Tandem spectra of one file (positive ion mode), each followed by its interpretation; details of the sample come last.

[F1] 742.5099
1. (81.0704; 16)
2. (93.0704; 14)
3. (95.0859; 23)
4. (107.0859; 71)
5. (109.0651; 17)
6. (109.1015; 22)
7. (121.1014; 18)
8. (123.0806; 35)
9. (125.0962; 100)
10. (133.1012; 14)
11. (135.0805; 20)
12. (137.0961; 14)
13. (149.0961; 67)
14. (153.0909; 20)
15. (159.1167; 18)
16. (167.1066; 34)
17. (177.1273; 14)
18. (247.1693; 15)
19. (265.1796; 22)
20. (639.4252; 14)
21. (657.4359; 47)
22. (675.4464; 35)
[M+NH4]+ of C40H68O11; best candidate, uncertain: Nigericin, COC1CC(CC2CCC(C)C(C(C)C(=O)O)O2)OC2(OC(C)(C3CCC(C)(C4OC(C5OC(O)(CO)C(C)CC5C)CC4C)O3)CC2C)C1C. (p = 0.53). tR 13.7 min.
Chance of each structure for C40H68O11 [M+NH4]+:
  0.53 Nigericin, COC1CC(CC2CCC(C)C(C(C)C(=O)O)O2)OC2(OC(C)(C3CCC(C)(C4OC(C5OC(O)(CO)C(C)CC5C)CC4C)O3)CC2C)C1C
  0.12 Abierixin, COC1CC(CC(O)CCC(C)C=C(C)C(=O)O)OC2(OC(C)(C3CCC(C)(C4OC(C5OC(O)(CO)C(C)CC5C)CC4C)O3)CC2C)C1C
  0.04 CC1CC(C)C(O)(CO)OC1C1CC(C)C(C2(C)CCC(C3(C)CC(C)C4(OC(CC5CCC(C)C(C(C)C(=O)O)O5)CC(CO)C4C)O3)O2)O1
  0.31 other

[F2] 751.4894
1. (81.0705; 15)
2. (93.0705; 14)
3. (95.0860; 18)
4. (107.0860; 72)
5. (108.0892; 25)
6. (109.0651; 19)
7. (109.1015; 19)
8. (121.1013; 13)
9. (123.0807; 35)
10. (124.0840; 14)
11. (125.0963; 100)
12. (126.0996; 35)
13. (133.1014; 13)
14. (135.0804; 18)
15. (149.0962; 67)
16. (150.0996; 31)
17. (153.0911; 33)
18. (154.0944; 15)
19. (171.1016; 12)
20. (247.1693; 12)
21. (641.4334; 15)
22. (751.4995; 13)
Fragments with one fitting formula: 149.0962 C10H13O+, 125.0963 C8H13O+, 123.0807 C8H11O+, 109.0651 C7H9O+, 107.0860 C8H11+. Candidate ion formulas, none certain: C42H72O9P+ (73% of fragment height). tR 13.4 min.

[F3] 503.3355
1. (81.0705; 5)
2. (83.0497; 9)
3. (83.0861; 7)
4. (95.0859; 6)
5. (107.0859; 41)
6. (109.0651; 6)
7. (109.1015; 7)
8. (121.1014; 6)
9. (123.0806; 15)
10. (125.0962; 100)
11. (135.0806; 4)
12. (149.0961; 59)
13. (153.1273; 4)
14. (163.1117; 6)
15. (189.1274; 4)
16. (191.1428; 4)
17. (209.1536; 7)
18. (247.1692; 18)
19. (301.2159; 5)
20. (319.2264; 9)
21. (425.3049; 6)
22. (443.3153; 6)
Fragments with one fitting formula: 149.0961 C10H13O+, 125.0962 C8H13O+, 123.0806 C8H11O+, 107.0859 C8H11+, 83.0497 C5H7O+. Candidate ion formulas, none certain: C30H47O6+ (100% of fragment height). tR 13.4 min.

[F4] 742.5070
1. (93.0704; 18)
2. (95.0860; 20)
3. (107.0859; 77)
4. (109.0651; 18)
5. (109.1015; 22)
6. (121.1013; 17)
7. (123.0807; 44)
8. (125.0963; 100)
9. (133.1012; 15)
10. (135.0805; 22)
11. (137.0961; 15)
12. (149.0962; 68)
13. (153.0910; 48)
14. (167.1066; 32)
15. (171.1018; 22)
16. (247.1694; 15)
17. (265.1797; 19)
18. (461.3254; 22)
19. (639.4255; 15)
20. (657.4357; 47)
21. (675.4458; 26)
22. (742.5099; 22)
[M+NH4]+ of C40H68O11; best candidate, uncertain: Nigericin, COC1CC(CC2CCC(C)C(C(C)C(=O)O)O2)OC2(OC(C)(C3CCC(C)(C4OC(C5OC(O)(CO)C(C)CC5C)CC4C)O3)CC2C)C1C. (p = 0.53). tR 14.6 min.
Chance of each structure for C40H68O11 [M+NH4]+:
  0.53 Nigericin, COC1CC(CC2CCC(C)C(C(C)C(=O)O)O2)OC2(OC(C)(C3CCC(C)(C4OC(C5OC(O)(CO)C(C)CC5C)CC4C)O3)CC2C)C1C
  0.12 Abierixin, COC1CC(CC(O)CCC(C)C=C(C)C(=O)O)OC2(OC(C)(C3CCC(C)(C4OC(C5OC(O)(CO)C(C)CC5C)CC4C)O3)CC2C)C1C
  0.04 CC1CC(C)C(O)(CO)OC1C1CC(C)C(C2(C)CCC(C3(C)CC(C)C4(OC(CC5CCC(C)C(C(C)C(=O)O)O5)CC(CO)C4C)O3)O2)O1
  0.31 other

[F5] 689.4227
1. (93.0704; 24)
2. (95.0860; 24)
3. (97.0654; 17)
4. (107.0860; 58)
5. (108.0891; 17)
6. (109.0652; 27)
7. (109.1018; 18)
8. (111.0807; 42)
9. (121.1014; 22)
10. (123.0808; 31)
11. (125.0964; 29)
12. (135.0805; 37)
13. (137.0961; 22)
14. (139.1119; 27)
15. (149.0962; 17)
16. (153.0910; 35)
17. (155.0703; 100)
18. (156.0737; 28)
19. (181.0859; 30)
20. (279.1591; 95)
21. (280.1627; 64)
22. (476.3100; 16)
Fragments with one fitting formula: 155.0703 C8H11O3+, 135.0805 C9H11O+, 123.0808 C8H11O+, 111.0807 C7H11O+, 107.0860 C8H11+. tR 14.2 min.

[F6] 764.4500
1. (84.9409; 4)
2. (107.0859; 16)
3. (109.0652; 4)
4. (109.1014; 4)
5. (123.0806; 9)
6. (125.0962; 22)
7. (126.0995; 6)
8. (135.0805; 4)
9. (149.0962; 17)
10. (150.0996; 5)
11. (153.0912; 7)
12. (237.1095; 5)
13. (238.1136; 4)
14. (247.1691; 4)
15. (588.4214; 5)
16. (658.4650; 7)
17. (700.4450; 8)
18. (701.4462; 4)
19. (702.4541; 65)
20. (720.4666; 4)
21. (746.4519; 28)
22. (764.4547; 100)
Fragments with one fitting formula: 153.0912 C9H13O2+, 149.0962 C10H13O+, 125.0962 C8H13O+, 123.0806 C8H11O+, 107.0859 C8H11+. tR 14.1 min.

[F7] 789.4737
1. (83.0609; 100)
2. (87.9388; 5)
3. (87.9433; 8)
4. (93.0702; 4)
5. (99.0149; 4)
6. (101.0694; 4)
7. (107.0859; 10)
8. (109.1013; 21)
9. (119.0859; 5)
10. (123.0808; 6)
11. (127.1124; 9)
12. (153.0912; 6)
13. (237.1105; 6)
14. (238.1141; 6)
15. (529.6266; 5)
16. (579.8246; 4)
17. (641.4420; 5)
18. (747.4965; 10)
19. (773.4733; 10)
Fragments with one fitting formula: 127.1124 C8H15O+, 123.0808 C8H11O+, 109.1013 C8H13+, 107.0859 C8H11+, 83.0609 C4H7N2+. tR 13.9 min.

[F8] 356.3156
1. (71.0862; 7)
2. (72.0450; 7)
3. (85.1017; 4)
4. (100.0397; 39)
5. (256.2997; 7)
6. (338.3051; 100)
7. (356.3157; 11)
Neutral losses: H2O to 338.3051. [M+H]+ of C21H41NO3; a weak lead is 5-(hexadecylamino)-5-oxopentanoic acid, CCCCCCCCCCCCCCCCNC(=O)CCCC(=O)O or something close to it. (p = 0.52). tR 14.8 min.

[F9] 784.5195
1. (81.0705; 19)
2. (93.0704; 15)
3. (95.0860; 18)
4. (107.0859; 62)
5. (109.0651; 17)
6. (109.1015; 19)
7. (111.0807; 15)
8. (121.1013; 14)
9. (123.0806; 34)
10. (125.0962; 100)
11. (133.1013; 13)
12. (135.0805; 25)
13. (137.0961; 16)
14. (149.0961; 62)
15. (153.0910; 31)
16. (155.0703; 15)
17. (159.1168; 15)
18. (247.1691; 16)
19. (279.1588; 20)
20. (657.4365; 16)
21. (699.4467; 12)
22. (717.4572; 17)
[M+NH4]+ of C42H70O12; a weak lead is COC1CC(CC2CCC(C)C(C(C)C(=O)O)O2)OC2(OC(C)(C3CCC(C)(C4OC(C5OC(O)(COC(C)=O)C(C)CC5C)CC4C)O3)CC2C)C1C or something close to it. (p = 0.52). tR 14.3 min.
Chance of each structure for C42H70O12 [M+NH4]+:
  0.22 COC1CC(CC2CCC(C)C(C(C)C(=O)O)O2)OC2(OC(C)(C3CCC(C)(C4OC(C5OC(O)(COC(C)=O)C(C)CC5C)CC4C)O3)CC2C)C1C
  0.78 other

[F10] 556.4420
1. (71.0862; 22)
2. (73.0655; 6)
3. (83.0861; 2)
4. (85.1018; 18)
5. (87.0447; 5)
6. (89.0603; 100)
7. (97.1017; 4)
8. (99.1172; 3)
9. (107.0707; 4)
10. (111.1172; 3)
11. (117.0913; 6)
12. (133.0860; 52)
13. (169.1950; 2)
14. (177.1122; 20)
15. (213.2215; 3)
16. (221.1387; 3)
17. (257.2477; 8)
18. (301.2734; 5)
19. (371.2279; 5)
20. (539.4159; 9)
[M+NH4]+ of C28H58O9; a weak lead is Octaethylene glycol monododecyl ether, CCCCCCCCCCCCOCCOCCOCCOCCOCCOCCOCCOCCO or something close to it. (p = 0.58). tR 13.3 min.
Chance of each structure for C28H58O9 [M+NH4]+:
  0.58 Octaethylene glycol monododecyl ether, CCCCCCCCCCCCOCCOCCOCCOCCOCCOCCOCCOCCO
  0.42 other

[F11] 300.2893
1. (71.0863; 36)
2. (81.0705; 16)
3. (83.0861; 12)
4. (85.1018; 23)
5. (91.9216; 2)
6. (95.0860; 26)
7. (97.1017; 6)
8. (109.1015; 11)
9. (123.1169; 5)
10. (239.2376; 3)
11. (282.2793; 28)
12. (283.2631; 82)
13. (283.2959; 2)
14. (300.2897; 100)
Neutral losses: NH3 to 283.2631, H2O to 282.2793. [M+H]+ of C18H37NO2; probably Palmitoylethanolamide, CCCCCCCCCCCCCCCC(=O)NCCO or a near isomer. (p = 0.75). tR 13.9 min.
Chance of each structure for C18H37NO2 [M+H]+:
  0.75 Palmitoylethanolamide, CCCCCCCCCCCCCCCC(=O)NCCO
  0.04 2-aminoethyl hexadecanoate, CCCCCCCCCCCCCCCC(=O)OCCN
  0.21 other

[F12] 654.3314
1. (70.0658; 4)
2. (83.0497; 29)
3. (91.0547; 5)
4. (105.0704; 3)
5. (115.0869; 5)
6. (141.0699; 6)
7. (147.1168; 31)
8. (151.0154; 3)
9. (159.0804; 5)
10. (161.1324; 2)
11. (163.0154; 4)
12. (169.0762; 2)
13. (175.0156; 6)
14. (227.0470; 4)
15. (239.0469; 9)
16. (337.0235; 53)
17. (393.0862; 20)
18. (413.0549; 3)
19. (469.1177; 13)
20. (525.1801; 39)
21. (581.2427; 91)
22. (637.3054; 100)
Neutral losses: NH3 to 637.3054. [M+NH4]+ of C33H50O8P2; best candidate, uncertain: CC(C)(C)c1ccc(OP2(=O)OCC3(CO2)COP(=O)(Oc2ccc(C(C)(C)C)cc2C(C)(C)C)OC3)c(C(C)(C)C)c1. Likely class: Organic phosphoric acids and derivatives. (p = 0.65). tR 13.6 min.
Chance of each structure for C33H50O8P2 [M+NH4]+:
  0.65 CC(C)(C)c1ccc(OP2(=O)OCC3(CO2)COP(=O)(Oc2ccc(C(C)(C)C)cc2C(C)(C)C)OC3)c(C(C)(C)C)c1
  0.35 other

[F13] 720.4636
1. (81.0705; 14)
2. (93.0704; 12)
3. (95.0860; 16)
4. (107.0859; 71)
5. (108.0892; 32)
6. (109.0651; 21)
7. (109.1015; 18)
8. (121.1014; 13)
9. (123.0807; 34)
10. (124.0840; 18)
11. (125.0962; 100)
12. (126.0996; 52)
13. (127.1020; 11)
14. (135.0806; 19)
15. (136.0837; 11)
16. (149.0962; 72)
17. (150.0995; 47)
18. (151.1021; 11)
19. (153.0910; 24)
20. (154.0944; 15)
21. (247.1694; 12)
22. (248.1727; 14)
Fragments with one fitting formula: 149.0962 C10H13O+, 125.0962 C8H13O+, 123.0807 C8H11O+, 109.0651 C7H9O+, 107.0859 C8H11+. tR 13.4 min.

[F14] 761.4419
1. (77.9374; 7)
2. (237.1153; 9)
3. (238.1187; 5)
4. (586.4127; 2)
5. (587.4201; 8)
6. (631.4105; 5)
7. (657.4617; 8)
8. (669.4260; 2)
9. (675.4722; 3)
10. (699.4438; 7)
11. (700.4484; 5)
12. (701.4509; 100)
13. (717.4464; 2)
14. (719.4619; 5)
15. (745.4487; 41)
Ion formula probably C40H66NaO12+. Another ion of the same compound would help confirm this. tR 13.5 min.

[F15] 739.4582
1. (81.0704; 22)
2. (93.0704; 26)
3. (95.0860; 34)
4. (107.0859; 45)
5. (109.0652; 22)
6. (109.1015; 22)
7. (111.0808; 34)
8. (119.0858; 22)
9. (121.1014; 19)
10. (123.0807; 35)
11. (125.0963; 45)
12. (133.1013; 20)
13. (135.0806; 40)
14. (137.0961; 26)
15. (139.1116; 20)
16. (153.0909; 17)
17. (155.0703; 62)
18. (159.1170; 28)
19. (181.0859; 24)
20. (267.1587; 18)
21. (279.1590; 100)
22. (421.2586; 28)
Fragments with one fitting formula: 155.0703 C8H11O3+, 135.0806 C9H11O+, 125.0963 C8H13O+, 123.0807 C8H11O+, 107.0859 C8H11+. Candidate ion formulas, none certain: C47H63O7+ (100% of fragment height). tR 13.3 min.

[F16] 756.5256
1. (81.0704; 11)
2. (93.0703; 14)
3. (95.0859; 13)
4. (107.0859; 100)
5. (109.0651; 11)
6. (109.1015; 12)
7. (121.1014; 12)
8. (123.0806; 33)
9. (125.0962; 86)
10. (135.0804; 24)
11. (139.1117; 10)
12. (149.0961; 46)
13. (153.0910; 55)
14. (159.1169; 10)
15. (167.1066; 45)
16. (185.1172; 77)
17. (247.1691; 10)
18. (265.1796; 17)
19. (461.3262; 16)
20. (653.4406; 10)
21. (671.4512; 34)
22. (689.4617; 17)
C41H74NO11+; most likely C41H70O11 as [M+NH4]+. No structure assigned. (p = 1.00). tR 14.8 min.
Chance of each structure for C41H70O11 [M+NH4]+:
  0.08 COC1CC(CC2CCC(C)C(C(C)C(=O)O)O2)OC2(OC(C)(C3CCC(C)(C4OC(C5OC(CO)(OC)C(C)CC5C)CC4C)O3)CC2C)C1C
  0.04 COCC1(O)OC(C2CC(C)C(C3(C)CCC(C4(C)CC(C)C5(OC(CC6CCC(C)C(C(C)C(=O)O)O6)CC(OC)C5C)O4)O3)O2)C(C)CC1C
  0.04 COC(=O)C(C)C1OC(CC2CC(OC)C(C)C3(O2)OC(C)(C2CCC(C)(C4OC(C5OC(O)(CO)C(C)CC5C)CC4C)O2)CC3C)CCC1C (in silico)
  0.04 COC1CC(CC(O)CCC(C)C=C(C)C(=O)O)OC2(OC(C)(C3CCC(C)(C4OC(C5OC(OC)(OC)C(C)CC5C)CC4C)O3)CC2C)C1C
  0.80 other

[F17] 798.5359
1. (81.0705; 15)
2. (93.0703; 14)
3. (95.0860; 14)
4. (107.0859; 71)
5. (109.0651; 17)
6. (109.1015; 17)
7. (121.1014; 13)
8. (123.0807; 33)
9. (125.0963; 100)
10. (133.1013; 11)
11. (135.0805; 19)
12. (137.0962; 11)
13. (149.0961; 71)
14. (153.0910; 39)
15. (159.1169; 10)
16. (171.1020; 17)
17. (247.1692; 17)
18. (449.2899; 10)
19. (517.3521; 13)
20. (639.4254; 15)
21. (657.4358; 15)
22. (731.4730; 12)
[M+NH4]+ of C43H72O12; a weak lead is COC(=O)C(C)C1OC(CC2CC(OC)C(C)C3(O2)OC(C)(C2CCC(C)(C4OC(C5OC(O)(COC(C)=O)C(C)CC5C)CC4C)O2)CC3C)CCC1C or something close to it. (p = 0.51). tR 14.0 min.
Chance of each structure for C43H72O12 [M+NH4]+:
  0.13 COC(=O)C(C)C1OC(CC2CC(OC)C(C)C3(O2)OC(C)(C2CCC(C)(C4OC(C5OC(O)(COC(C)=O)C(C)CC5C)CC4C)O2)CC3C)CCC1C
  0.03 COC1CC(CC2CCC(C)C(C(C)C(=O)O)O2)OC2(OC(C)(C3CCC(C)(C4OC(C5OC(COC(C)=O)(OC)C(C)CC5C)CC4C)O3)CC2C)C1C (in silico)
  0.84 other

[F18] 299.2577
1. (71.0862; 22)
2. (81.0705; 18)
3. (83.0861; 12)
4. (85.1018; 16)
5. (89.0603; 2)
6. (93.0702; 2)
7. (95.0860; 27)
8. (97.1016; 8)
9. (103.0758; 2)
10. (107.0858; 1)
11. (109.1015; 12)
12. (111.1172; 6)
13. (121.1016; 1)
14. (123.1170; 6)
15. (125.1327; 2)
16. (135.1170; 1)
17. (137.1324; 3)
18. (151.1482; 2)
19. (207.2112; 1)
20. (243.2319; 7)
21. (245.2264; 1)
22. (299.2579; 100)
A weak lead: MG 15:0, C18H36O4, [M+H-H2O]+. (p = 0.56). tR 13.4 min.

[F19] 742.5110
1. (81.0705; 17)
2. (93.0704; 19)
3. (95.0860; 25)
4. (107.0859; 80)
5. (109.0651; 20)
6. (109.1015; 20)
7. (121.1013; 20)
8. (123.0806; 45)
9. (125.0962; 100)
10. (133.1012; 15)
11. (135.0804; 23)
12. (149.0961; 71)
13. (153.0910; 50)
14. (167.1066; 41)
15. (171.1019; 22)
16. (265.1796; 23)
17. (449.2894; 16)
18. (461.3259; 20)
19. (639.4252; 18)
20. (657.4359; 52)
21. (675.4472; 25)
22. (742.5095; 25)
[M+NH4]+ of C40H68O11; best candidate, uncertain: Nigericin, COC1CC(CC2CCC(C)C(C(C)C(=O)O)O2)OC2(OC(C)(C3CCC(C)(C4OC(C5OC(O)(CO)C(C)CC5C)CC4C)O3)CC2C)C1C. (p = 0.53). tR 14.1 min.
Chance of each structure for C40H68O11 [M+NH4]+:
  0.53 Nigericin, COC1CC(CC2CCC(C)C(C(C)C(=O)O)O2)OC2(OC(C)(C3CCC(C)(C4OC(C5OC(O)(CO)C(C)CC5C)CC4C)O3)CC2C)C1C
  0.12 Abierixin, COC1CC(CC(O)CCC(C)C=C(C)C(=O)O)OC2(OC(C)(C3CCC(C)(C4OC(C5OC(O)(CO)C(C)CC5C)CC4C)O3)CC2C)C1C
  0.04 CC1CC(C)C(O)(CO)OC1C1CC(C)C(C2(C)CCC(C3(C)CC(C)C4(OC(CC5CCC(C)C(C(C)C(=O)O)O5)CC(CO)C4C)O3)O2)O1
  0.31 other

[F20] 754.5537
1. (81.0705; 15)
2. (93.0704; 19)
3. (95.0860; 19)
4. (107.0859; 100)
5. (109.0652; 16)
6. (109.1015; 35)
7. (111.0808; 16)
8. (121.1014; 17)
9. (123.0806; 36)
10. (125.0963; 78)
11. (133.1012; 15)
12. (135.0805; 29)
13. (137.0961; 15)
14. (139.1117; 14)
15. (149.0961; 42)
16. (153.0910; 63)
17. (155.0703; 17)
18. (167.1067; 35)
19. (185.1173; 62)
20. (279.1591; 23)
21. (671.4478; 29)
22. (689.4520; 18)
Fragments with one fitting formula: 149.0961 C10H13O+, 125.0963 C8H13O+, 123.0806 C8H11O+, 109.1015 C8H13+, 107.0859 C8H11+. Candidate ion formulas, none certain: C46H77NO5P+ (91% of fragment height). tR 14.7 min.

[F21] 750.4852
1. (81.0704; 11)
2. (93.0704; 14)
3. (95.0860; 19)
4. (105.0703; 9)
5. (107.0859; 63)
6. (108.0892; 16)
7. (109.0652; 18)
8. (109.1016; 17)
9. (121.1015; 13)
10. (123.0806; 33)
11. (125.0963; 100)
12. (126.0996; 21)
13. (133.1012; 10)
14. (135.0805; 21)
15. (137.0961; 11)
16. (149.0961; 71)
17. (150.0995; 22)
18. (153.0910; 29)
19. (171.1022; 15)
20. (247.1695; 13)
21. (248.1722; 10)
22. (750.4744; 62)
Fragments with one fitting formula: 149.0961 C10H13O+, 135.0805 C9H11O+, 125.0963 C8H13O+, 123.0806 C8H11O+, 107.0859 C8H11+. Candidate ion formulas, none certain: C34H72NO16+ (83% of fragment height); C45H69NO6P+ (83% of fragment height). tR 13.5 min.

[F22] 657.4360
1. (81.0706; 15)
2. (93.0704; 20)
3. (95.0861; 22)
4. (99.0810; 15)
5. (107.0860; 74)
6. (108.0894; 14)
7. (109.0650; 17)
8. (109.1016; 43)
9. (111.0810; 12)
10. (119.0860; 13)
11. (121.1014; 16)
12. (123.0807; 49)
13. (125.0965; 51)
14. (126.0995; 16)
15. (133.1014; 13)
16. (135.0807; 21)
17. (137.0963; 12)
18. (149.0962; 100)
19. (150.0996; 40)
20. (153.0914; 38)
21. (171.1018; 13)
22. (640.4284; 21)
[M+H]+ of C39H60O8; a weak lead is C=CC=CCCC1OC2CCC3(C)OC4C(O)CC5(C)OC(CCC=C(C)C(C)=CC=O)C(C)CC5OC4CC3OC2CCC1(C)O or something close to it. (p = 0.51). tR 14.1 min.
Chance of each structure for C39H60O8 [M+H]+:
  0.15 C=CC=CCCC1OC2CCC3(C)OC4C(O)CC5(C)OC(CCC=C(C)C(C)=CC=O)C(C)CC5OC4CC3OC2CCC1(C)O
  0.10 C=CC=CCCC1CC(C)(O)CC2OC3CC4OC5CC(C)C(CCC=C(C)C(C)=CC=O)OC5(C)CC(O)C4OC3(C)CCC2O1
  0.75 other

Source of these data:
MS platform: Q Exactive
Study design: Streptomyces scabiei 87.22 was grown on three media (modified MYM, YMS and OBA) and extracted with ethyl acetate. Medium-only controls were run alongside cultures to separate strain metabolites from medium background.
Sample metadata: run type: medium control; medium: modified MYM agar; extract: ethyl acetate
Dataset: Streptomyces scabiei 87.22 MYMm/YMSm/OBA positive and negative ionization mode
